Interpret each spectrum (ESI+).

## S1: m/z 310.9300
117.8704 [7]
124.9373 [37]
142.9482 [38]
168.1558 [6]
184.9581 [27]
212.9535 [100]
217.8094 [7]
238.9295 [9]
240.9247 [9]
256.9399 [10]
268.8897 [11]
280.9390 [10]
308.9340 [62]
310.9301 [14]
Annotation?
Reads as inorganic or metal-containing ion. Retention time: 60 s.

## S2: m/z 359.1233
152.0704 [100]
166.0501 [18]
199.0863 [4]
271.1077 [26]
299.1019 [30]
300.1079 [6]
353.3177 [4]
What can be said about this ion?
Precursor loses C2H4O2 to 299.1019. Fragments with one fitting formula: 152.0704 C8H10NO2+. Formula: undetermined. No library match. Retention time: 150 s.

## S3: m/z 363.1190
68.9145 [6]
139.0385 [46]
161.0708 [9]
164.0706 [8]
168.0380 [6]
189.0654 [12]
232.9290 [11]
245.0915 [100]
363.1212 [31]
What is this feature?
Fragments with one fitting formula: 139.0385 C7H7O3+. Candidate ion formulas, none certain: C17H19N2O7+ (score 0.17, explains 83%). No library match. Retention time: 185 s.

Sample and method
Organism or sample type: Mus musculus
Mass spectrometer: Q Exactive
Study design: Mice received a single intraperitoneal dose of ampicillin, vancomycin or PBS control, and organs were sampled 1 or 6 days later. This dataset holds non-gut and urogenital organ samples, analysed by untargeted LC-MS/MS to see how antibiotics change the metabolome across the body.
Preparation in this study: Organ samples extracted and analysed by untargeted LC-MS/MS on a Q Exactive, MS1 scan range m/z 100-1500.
Sample: material: blood; sex: female
Study: ABX 3D Mouse Plates 22-28
